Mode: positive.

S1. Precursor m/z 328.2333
98.984	100
89.060	48	C4H9O2+
311.207	34	C14H31O7+ (NH3 lost)
174.992	17
133.086	16
177.113	13	C8H17O4+
59.050	12	C3H7O+
253.165	10	C11H25O6+ (C3H9NO lost)
176.990	7
252.998	7
195.123	5	C8H19O5+
70.066	5
251.000	4
235.154	4	C11H23O5+ (C3H11NO2 lost)
87.044	4
311.172	4
312.210	3
103.075	3
Interpretation: C14H34NO7+; most likely C14H30O7 as [M+NH4]+. No structure assigned. Class: Organooxygen compounds. Confidence 0.86. tR 6.4 min. Energy setting: 30.
Chance of each structure for C14H30O7 [M+NH4]+: OCCCOCCOCCOCCOCCOCCCO 0.08; COCCOCCOCCOCCOCCOCCOC 0.08; OCCCOCCCOCCOCCOCCOCCO (in silico) 0.04; CC(O)COC(C)COCCOCCOCCOCCO (in silico) 0.03; none of these 0.77

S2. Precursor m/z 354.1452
354.145	100	precursor
150.055	62	C8H8NO2+
152.071	47	C8H10NO2+
281.129	40	C17H17N2O2+ (C2H3NO2 lost)
130.065	35	C9H8N+
225.088	31	C10H13N2O4+
310.155	29	C18H20N3O2+ (CO2 lost)
73.029	28	C3H5O2+
89.060	28
163.087	25	C9H11N2O+
275.119	23	C18H15N2O+ (CH5NO3 lost)
193.050	22	C10H9O4+
292.145	17	C18H18N3O+ (CH2O3 lost)
293.129	17	C18H17N2O2+ (CH3NO2 lost)
133.086	16
249.103	11	C16H13N2O+
120.081	11	C8H10N+
134.060	10	C8H8NO+
Interpretation: C19H20N3O4+; most likely C19H19N3O4 as [M+H]+. No structure assigned. Confidence 0.76. tR 6.4 min. Energy setting: 30.
Chance of each structure for C19H19N3O4 [M+H]+: Cc1ncc(CO)c(C2NC(C(=O)O)Cc3c2[nH]c2ccccc32)c1O 0.43; Cc1ncc(CO)c(C=NC(Cc2c[nH]c3ccccc23)C(=O)O)c1O 0.06; O=C(O)C1=CC(=CC=NC(Cc2c[nH]c3ccccc23)C(=O)O)CCN1 0.06; none of these 0.45

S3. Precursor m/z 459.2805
89.060	100	C4H9O2+
103.039	68	C4H7O3+
133.086	63
177.112	22	C8H17O4+
87.044	17	C4H7O2+
443.212	15
459.281	11	precursor
147.065	6	C6H11O4+
235.119	6
131.070	6	C6H11O3+
221.139	5	C10H21O5+
397.207	4	C17H33O10+ (C3H10O lost)
191.092	4	C8H15O5+
59.050	4	C3H7O+
385.208	3
103.075	3
107.070	3
130.086	3
Interpretation: [M+H]+ of C20H42O11, probably decaethylene glycol, OCCOCCOCCOCCOCCOCCOCCOCCOCCOCCO. Class: Organooxygen compounds. Confidence 0.78. tR 6.4 min. Energy setting: 30.
Chance of each structure for C20H42O11 [M+H]+: decaethylene glycol, OCCOCCOCCOCCOCCOCCOCCOCCOCCOCCO 0.78; none of these 0.22

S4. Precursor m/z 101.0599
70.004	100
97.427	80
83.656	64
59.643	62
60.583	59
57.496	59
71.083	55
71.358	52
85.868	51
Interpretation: Ion formula probably C5H9O2+. Much of the strong signal is not assigned to this ion. The spectrum may be mixed. tR 6.4 min. Energy setting: 30.

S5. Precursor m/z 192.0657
146.060	100	C9H8NO+ (CH2O2 lost)
174.055	7	C10H8NO2+ (H2O lost)
147.063	2
Interpretation: [M+H]+ of C10H9NO3, probably (2-oxo-2,3-dihydro-1H-indol-3-yl)acetic acid, O=C(O)CC1C(O)=Nc2ccccc21. Confidence 0.77. tR 6.4 min. Energy setting: 30.
Chance of each structure for C10H9NO3 [M+H]+: (2-oxo-2,3-dihydro-1H-indol-3-yl)acetic acid, O=C(O)CC1C(O)=Nc2ccccc21 0.77; 4-hydroxy-1,2-dihydroquinoline-2-carboxylic acid, O=C(O)C1C=C(O)c2ccccc2N1 0.03; none of these 0.20

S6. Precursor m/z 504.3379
89.060	100	C4H9O2+
103.039	84	C4H7O3+
504.339	70	precursor
133.086	62
459.281	59	C20H43O11+ (C2H7N lost)
177.113	25	C8H17O4+
87.044	15	C4H7O2+
147.065	15	C6H11O4+
469.230	9
487.238	8
131.071	7	C6H11O3+
70.066	6
191.091	6	C8H15O5+
235.118	5	C10H19O6+
86.097	5
460.285	4
56.038	4
221.139	4
Interpretation: C22H50NO11+; most likely C22H46O11 as [M+NH4]+. No structure assigned. Class: Organooxygen compounds. Confidence 0.75. tR 6.4 min. Energy setting: 30.
Chance of each structure for C22H46O11 [M+NH4]+: CCOCCOCCOCCOCCOCCOCCOCCOCCOCCOCCO 0.30; none of these 0.70

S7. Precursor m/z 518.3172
518.318	100	precursor
87.044	57	C4H7O2+
89.060	50	C4H9O2+
103.039	39	C4H7O3+
133.086	30
455.249	16	C20H39O11+ (C2H9NO lost)
193.050	16	C10H9O4+
473.259	14	C20H41O12+ (C2H7N lost)
299.063	11
161.023	9	C9H5O3+
194.053	9
147.065	8	C6H11O4+
177.113	7	C8H17O4+
113.060	6	C6H9O2+
235.117	6	C10H19O6+
70.066	6
191.092	5	C8H15O5+
90.063	5
Interpretation: C22H48NO12+; most likely C22H44O12 as [M+NH4]+. No structure assigned. Confidence 0.88. tR 6.4 min. Energy setting: 30.
Chance of each structure for C22H44O12 [M+NH4]+: CCOC(=O)COCCOCCOCCOCCOCCOCCOCCOCCOCCO (in silico) 0.20; COC(=O)CCOCCOCCOCCOCCOCCOCCOCCOCCOCCO 0.03; none of these 0.77

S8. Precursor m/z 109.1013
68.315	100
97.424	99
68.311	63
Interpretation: Ion formula probably C8H13+. Possibly formed in the source. Much of the strong signal is not assigned to this ion. The spectrum may be mixed. tR 6.4 min. Energy setting: 30.

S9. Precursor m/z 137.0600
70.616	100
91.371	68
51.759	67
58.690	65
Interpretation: Ion formula C8H9O2+; adduct and structure open. Possibly formed in the source. Much of the strong signal is not assigned to this ion. tR 6.4 min. Energy setting: 30.

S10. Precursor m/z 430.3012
430.302	100	precursor
385.244	97	C17H37O9+ (C2H7N lost)
89.060	86	C4H9O2+
133.086	65
86.097	27
103.039	24	C4H7O3+
177.112	23	C8H17O4+
73.029	22	C3H5O2+
87.044	20	C4H7O2+
221.139	19	C10H21O5+
70.066	15
70.007	13
386.246	11
116.071	11
72.081	10
196.129	8
103.076	7	C5H11O2+
89.108	6
Interpretation: Ion formula probably C19H44NO9+. This spectrum alone may not be enough to confirm it. Confidence 0.62. tR 6.5 min. Energy setting: 30.

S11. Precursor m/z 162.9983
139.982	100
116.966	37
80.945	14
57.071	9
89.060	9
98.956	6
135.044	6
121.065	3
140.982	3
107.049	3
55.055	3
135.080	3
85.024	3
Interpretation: Reads as inorganic or metal-containing ion. Confidence 0.80. The spectrum may be mixed. tR 6.5 min. Energy setting: 30.

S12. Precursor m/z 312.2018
87.044	100	C4H7O2+
89.060	89	C4H9O2+
312.202	77	precursor
133.086	44
131.070	26	C6H11O3+
175.096	23
59.050	16	C3H7O+
68.013	10
177.113	9	C8H17O4+
103.075	9	C5H11O2+
90.063	7
295.175	7	C13H27O7+ (NH3 lost)
68.017	6
209.138	6	C9H21O5+
107.070	5	C4H11O3+
207.123	4
73.029	4
219.123	3
Interpretation: C13H30NO7+; most likely C13H26O7 as [M+NH4]+. No structure assigned. Confidence 0.79. tR 6.5 min. Energy setting: 30.
Chance of each structure for C13H26O7 [M+NH4]+: COCCOCCOCCOCCOCCC(=O)OC 0.29; OCCOCCOCCOCCOCCOCC1CO1 0.04; COCCOCCOCCOCCOCCOCC=O 0.04; none of these 0.63

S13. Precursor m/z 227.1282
85.065	100	C5H9O+
191.107	62	C12H15O2+ (2 H2O lost)
209.117	62	C12H17O3+ (H2O lost)
131.086	51	C10H11+ (C2H8O4 lost)
149.096	49	C10H13O+ (C2H6O3 lost)
114.092	43
167.107	40	C10H15O2+ (C2H4O2 lost)
121.101	23	C9H13+
199.019	23
163.112	20	C11H15O+ (CH2O2 + H2O lost)
157.993	20
227.128	20	precursor
145.101	18	C11H13+ (CH6O4 lost)
111.044	15	C6H7O2+
167.071	15	C9H11O3+ (C3H8O lost)
185.988	14
71.050	13	C4H7O+
69.070	12	C5H9+
Interpretation: C12H19O4+; most likely C12H18O4 as [M+H]+. No structure assigned. Confidence 0.76. tR 6.5 min. Energy setting: 30.
Chance of each structure for C12H18O4 [M+H]+: 12-hydroxyjasmonic acid, O=C(O)CC1CCC(=O)C1CC=CCCO 0.07; 5-[2-(5-acetyloxolan-2-yl)ethyl]oxolan-2-one, CC(=O)C1CCC(CCC2CCC(=O)O2)O1 0.05; none of these 0.88

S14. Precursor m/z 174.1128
86.097	100	C5H12N+ (C3H4O3 lost)
132.102	24	C6H14NO2+ (C2H2O lost)
132.081	18
128.107	18	C7H14NO+ (CH2O2 lost)
118.065	8
159.104	5
130.065	5
87.100	3
87.044	3
88.022	3
145.088	2
Interpretation: Tentatively N-acetyl-l-leucine, CC(=O)NC(CC(C)C)C(=O)O or a related isomer (C8H15NO3, [M+H]+). Class: Carboxylic acids and derivatives. Confidence 0.61. The spectrum may be mixed. tR 6.5 min. Energy setting: 30.
Chance of each structure for C8H15NO3 [M+H]+: N-acetyl-l-leucine, CC(=O)NC(CC(C)C)C(=O)O 0.61; N-Acetyl-allo-isoleucine, CCC(C)C(NC(C)=O)C(=O)O 0.06; N-acetyl-d-norleucine, CCCCC(NC(C)=O)C(=O)O 0.06; none of these 0.27

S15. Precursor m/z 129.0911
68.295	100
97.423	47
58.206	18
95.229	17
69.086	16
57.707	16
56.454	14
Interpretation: Ion formula probably C7H13O2+. A better scan would help confirm this. Much of the strong signal is not assigned to this ion. The spectrum may be mixed. tR 6.5 min. Energy setting: 30.

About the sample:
Acquired on: Thermo Scientific Q Exactive Plus
